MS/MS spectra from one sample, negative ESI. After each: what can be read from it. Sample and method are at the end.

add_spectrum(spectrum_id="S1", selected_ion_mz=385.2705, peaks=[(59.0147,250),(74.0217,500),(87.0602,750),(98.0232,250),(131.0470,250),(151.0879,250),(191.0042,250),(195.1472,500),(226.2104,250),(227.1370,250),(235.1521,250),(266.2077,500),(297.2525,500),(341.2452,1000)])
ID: Tentative composition C20H37N2O5-. This scan alone may not settle the call. The spectrum may be mixed. tR 172 s.

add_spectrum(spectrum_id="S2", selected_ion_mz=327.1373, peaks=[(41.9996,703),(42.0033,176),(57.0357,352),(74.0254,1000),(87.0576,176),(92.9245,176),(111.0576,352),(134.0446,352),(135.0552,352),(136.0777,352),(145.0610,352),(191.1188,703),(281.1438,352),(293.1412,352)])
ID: Small ions: 111.0576 C5H7N2O-, 87.0576 C3H7N2O-, 74.0254 C2H4NO2-, 57.0357 C3H5O-. Often a marker: 74.0254 (glycinate); isomers are possible. No confident formula. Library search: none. tR 173 s.

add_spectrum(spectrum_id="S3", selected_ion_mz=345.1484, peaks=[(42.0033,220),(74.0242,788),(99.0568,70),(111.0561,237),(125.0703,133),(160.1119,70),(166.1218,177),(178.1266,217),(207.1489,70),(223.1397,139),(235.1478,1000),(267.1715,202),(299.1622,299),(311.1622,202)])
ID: Precursor loses H2S to 311.1622. Small ions: 99.0568 C4H7N2O-, 74.0242 C2H4NO2-. Often a marker: 74.0242 (glycinate); isomers are possible. Formula candidates: C15H25N2O5S- 0.15. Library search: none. tR 173 s.

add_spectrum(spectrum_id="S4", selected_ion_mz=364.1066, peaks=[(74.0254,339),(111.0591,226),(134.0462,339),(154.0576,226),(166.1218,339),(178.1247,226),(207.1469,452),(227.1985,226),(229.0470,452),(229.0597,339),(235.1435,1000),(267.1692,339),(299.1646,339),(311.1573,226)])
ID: Small ions: 74.0254 C2H4NO2-. Often a marker: 74.0254 (glycinate); isomers are possible. No confident formula. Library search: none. tR 173 s.

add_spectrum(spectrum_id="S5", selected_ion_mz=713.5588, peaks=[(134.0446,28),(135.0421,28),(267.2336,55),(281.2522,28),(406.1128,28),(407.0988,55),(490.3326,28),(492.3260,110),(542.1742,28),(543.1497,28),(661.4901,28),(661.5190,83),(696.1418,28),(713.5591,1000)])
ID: Tentative composition C40H78N2O6P-. Another ion of the same compound would help confirm this. tR 174 s.

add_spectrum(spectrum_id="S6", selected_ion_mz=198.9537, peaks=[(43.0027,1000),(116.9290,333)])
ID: Likely inorganic or metal-containing ion. This scan alone may not settle the call. tR 174 s.

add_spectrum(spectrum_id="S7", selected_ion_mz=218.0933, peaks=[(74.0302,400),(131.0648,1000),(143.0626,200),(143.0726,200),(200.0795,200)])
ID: Ion C11H12N3O2-, likely [M-H]- of C11H13N3O2; structure open. Some main peaks are unassigned, so the spectrum may be mixed. tR 175 s.

add_spectrum(spectrum_id="S8", selected_ion_mz=481.2561, peaks=[(152.9973,97,"C3H6O5P-"),(170.9962,32),(227.0313,65,"C6H12O7P-"),(230.0498,32),(249.0692,32),(253.2110,1000),(255.2340,65,"C16H31O2-"),(256.2317,130),(267.2290,32),(283.2542,32),(284.2554,32),(346.0800,65),(346.1009,130),(481.2555,276,"C22H42O9P- (precursor)")])
ID: Probably LPG 16:1, C22H43O9P, as [M-H]-. tR 175 s.

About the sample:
Source: Homo sapiens
Instrument: ABI Sciex 6600 TripleTOF
Study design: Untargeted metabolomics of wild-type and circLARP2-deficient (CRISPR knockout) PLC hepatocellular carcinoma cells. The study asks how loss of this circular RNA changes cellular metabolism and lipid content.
Genotype: wild type
Material: Cultured cells
Strain: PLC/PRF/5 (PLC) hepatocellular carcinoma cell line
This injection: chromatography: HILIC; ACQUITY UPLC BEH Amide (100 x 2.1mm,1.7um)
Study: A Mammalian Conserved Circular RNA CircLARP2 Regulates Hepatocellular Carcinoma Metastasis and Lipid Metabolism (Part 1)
